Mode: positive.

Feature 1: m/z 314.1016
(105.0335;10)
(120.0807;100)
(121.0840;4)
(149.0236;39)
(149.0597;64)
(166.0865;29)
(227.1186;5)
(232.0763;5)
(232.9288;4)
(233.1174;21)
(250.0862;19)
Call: Likely 2-[(1-carboxy-2-phenylethyl)carbamoyl]benzoic acid, O=C(O)c1ccccc1C(=O)NC(Cc1ccccc1)C(=O)O (C17H15NO5, [M+H]+). Class: Carboxylic acids and derivatives. Confidence 0.76. Elutes at 213 s.
Ranked candidates for C17H15NO5 [M+H]+: 2-[(1-carboxy-2-phenylethyl)carbamoyl]benzoic acid, O=C(O)c1ccccc1C(=O)NC(Cc1ccccc1)C(=O)O: 76%; not listed: 24%
Fragment ions: 105.0335 C7H5O+ benzoyl; 120.0807 C8H10N+ phenylalanine immonium; 149.0236 C8H5O3+ from *C(=O)c1ccccc1C(=O)O; 149.0597 C9H9O2+ from *C(Cc1ccccc1)C(=O)O; 166.0865 C9H12NO2+ from *NC(Cc1ccccc1)C(=O)O; 232.0763 C16H10NO+; 250.0862 C16H12NO2+

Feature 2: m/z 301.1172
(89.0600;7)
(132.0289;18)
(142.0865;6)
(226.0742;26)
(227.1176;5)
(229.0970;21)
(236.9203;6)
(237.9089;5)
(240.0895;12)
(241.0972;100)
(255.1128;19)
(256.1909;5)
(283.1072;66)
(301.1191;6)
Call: Likely formula C16H16N2O4 ([M+H]+, ion C16H17N2O4+). Confidence 0.90. Elutes at 214 s.
Ranked candidates for C16H16N2O4 [M+H]+: C=CC1=C(C)C(=CC2=NC(=O)C(CCC(=O)O)=C2C)NC1=O: 16%; not listed: 84%
Fragment ions: 132.0289 C4H6NO4+; 142.0865 C7H12NO2+; 226.0742 C13H10N2O2+•; 227.1176 C14H15N2O+; 229.0970 C13H13N2O2+; 240.0895 C14H12N2O2+•; 241.0972 C14H13N2O2+; 255.1128 C15H15N2O2+; 283.1072 C16H15N2O3+; 301.1191 precursor

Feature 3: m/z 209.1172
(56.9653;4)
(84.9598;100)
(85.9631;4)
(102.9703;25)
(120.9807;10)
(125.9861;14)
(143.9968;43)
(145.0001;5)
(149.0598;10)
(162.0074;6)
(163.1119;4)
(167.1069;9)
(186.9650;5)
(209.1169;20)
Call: Composition C12H17O3+; not identified further. This scan alone may not settle the call. Some main peaks are unassigned, so the spectrum may be mixed. Elutes at 214 s.

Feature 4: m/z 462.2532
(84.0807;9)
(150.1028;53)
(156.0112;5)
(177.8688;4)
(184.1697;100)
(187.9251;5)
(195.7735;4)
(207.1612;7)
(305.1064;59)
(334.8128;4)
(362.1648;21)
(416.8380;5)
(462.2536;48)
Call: Tentative formulas, best first: C31H32N3O+ 0.62; C23H36N5O3S+ 0.12. Top candidate: [M+H]+ of C31H31N3O. Assuming C31H32N3O+: fragments: 362.1648 C25H20N3+, 305.1064 C22H13N2+, 184.1697 C11H22NO+, 150.1028 C8H12N3+, 84.0807 C5H10N+. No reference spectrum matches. Elutes at 215 s.

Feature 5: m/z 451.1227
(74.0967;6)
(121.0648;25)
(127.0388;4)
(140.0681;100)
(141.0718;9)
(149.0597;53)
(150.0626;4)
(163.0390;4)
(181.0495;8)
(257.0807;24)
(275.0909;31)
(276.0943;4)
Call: Likely formula C21H22O11 ([M+H]+, ion C21H23O11+). This scan alone may not settle the call. Confidence 0.90. Elutes at 216 s.
Fragment ions: 121.0648 C8H9O+; 127.0388 C6H7O3+; 149.0597 C9H9O2+; 181.0495 C9H9O4+; 257.0807 C15H13O4+; 275.0909 C15H15O5+

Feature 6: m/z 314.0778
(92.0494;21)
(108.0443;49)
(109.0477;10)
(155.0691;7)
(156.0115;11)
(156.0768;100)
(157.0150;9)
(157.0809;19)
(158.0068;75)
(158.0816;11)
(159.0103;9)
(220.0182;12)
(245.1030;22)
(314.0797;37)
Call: Low-mass fragments fit 158.0816 C7H12NO3+, 156.0768 C6H10N3O2+, 108.0443 C6H6NO+, 92.0494 C6H6N+. Formula: undetermined. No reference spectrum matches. Elutes at 218 s.

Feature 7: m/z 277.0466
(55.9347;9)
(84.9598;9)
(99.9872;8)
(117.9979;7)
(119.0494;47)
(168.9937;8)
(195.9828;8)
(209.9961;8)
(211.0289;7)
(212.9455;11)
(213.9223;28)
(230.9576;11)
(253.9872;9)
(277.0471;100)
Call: Likely inorganic or metal-containing ion. Confidence 0.80. Elutes at 220 s.

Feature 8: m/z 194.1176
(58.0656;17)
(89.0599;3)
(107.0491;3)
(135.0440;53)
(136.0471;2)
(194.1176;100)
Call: [M]+ of C11H16NO2; best candidate, uncertain: (4-carboxyphenyl)methyl-trimethylazanium, C[N+](C)(C)Cc1ccc(C(=O)O)cc1. Confidence 0.58. Elutes at 220 s.
Ranked candidates for C11H16NO2 [M]+: (4-carboxyphenyl)methyl-trimethylazanium, C[N+](C)(C)Cc1ccc(C(=O)O)cc1: 58%; (3-carboxyphenyl)methyl-trimethylazanium, C[N+](C)(C)Cc1cccc(C(=O)O)c1: 6%; not listed: 36%
Fragment ions: 58.0656 C3H8N+; 107.0491 C7H7O+; 135.0440 C8H7O2+; 194.1176 precursor

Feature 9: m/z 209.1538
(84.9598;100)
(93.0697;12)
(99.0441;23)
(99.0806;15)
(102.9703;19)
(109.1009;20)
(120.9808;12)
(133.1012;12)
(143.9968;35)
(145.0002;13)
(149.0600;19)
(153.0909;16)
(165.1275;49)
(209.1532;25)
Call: Likely formula C13H20O2 ([M+H]+, ion C13H21O2+). Some main peaks are unassigned, so the spectrum may be mixed. Elutes at 220 s.

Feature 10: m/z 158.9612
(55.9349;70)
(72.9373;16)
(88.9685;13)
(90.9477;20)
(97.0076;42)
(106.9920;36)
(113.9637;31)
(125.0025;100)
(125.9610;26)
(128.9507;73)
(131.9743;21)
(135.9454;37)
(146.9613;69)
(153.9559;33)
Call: Likely inorganic or metal-containing ion. Confidence 0.80. Elutes at 221 s.

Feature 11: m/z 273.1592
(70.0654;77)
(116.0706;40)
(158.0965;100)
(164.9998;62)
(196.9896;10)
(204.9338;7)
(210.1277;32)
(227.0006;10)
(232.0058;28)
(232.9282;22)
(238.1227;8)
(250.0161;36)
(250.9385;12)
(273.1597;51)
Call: Ion formula probably C16H21N2O2+. Confidence 0.64. Elutes at 221 s.
Fragment ions: 70.0654 C4H8N+; 116.0706 C5H10NO2+; 158.0965 C11H12N+; 210.1277 C15H16N+; 238.1227 C16H16NO+; 273.1597 precursor

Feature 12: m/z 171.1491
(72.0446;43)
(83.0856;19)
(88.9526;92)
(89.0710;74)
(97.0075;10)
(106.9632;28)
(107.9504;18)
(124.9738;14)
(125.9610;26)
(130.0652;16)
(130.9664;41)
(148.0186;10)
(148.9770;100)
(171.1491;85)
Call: Likely formula C9H18N2O ([M+H]+, ion C9H19N2O+). Some main peaks are unassigned, so the spectrum may be mixed. Elutes at 222 s.

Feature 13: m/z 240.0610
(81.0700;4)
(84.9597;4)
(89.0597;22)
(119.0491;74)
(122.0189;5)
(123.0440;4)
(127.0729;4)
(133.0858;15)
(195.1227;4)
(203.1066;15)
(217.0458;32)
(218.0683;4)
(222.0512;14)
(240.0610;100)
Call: Precursor loses H2O to 222.0512. Low-mass fragments fit 89.0597 C4H9O2+. Often a marker: 89.0597 (polyethylene glycol unit); isomers are possible. Formula: undetermined. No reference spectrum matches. Elutes at 222 s.

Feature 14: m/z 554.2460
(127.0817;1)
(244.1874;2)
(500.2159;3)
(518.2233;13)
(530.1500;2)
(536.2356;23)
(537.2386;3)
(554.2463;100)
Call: Precursor loses H2O to 536.2356, 3 H2O to 500.2159. Formula: undetermined. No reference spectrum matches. Elutes at 223 s.

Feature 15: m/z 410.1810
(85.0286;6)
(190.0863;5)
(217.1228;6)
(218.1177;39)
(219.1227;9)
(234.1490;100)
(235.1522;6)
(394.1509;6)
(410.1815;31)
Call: Likely formula C20H27NO8 ([M+H]+, ion C20H28NO8+). Confidence 0.73. Elutes at 224 s.
Fragment ions: 85.0286 C4H5O2+; 190.0863 C11H12NO2+; 217.1228 C14H17O2+; 218.1177 C13H16NO2+; 234.1490 C14H20NO2+; 394.1509 C19H24NO8+; 410.1815 precursor
